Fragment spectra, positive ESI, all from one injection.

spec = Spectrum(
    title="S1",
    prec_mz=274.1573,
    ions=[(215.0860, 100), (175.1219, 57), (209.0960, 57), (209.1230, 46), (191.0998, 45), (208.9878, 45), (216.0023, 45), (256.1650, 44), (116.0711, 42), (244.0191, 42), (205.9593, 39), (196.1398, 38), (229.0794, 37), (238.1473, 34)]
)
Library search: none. No formula scored well. Neutral losses: C3H9N to 215.0860. Low-mass fragments fit 116.0711 C5H10NO2+. Retention 1.9 min.

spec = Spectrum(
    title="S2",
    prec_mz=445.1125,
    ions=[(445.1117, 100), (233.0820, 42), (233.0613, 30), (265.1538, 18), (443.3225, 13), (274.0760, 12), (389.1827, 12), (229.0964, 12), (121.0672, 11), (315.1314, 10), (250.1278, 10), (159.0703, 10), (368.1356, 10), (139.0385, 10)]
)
Best ion formula, uncertain: C20H22NaO10+. This ion alone may not settle the call. Retention 2.0 min.

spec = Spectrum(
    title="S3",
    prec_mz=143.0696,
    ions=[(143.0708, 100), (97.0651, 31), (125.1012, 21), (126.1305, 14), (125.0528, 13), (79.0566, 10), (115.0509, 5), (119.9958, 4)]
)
Best ion formula, uncertain: C7H11O3+. Retention 2.1 min.

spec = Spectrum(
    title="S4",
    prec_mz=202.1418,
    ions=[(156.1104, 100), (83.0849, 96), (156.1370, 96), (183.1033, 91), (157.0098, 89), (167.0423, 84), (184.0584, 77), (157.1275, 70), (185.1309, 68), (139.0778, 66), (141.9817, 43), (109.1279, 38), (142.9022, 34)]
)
The ion is C10H20NO3+. This scan alone may not settle the call. Retention 2.1 min.

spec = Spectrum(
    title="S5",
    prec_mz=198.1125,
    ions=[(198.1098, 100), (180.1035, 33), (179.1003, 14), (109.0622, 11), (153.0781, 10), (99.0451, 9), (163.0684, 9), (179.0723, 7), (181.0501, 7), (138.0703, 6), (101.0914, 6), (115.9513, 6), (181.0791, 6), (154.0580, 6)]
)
Best ion formula, uncertain: C10H16NO3+. Retention 2.4 min.

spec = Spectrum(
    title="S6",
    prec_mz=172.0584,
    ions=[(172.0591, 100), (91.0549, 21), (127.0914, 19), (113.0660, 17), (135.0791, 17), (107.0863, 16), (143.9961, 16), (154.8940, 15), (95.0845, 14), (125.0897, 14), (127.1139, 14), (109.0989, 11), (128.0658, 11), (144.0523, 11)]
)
The ion is C7H10NO4+. Possibly formed in the source. Retention 2.4 min.

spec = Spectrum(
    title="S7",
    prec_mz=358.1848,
    ions=[(172.0598, 100, "C7H10NO4+"), (358.1849, 72, "precursor"), (312.1755, 10), (144.0651, 4, "C6H10NO3+"), (163.0757, 4, "C10H11O2+")]
)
Best ion formula, uncertain: C17H28NO7+. (p = 0.79). Retention 2.5 min.

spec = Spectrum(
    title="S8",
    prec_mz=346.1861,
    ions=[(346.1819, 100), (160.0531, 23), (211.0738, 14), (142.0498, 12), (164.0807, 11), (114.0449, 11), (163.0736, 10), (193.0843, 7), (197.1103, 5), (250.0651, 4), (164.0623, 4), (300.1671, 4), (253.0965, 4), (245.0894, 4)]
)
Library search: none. No formula scored well. Retention 2.5 min.

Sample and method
Source given for the study: environmental samples
Mass spectrometer: maXis
Method: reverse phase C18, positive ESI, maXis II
Setting: temperate forest facility
Material: soil swab near human cadaver
Treatment: cadaver decomposition
Project: Postmortem interval prediction using metabolomics - Soil samples during body decomposition
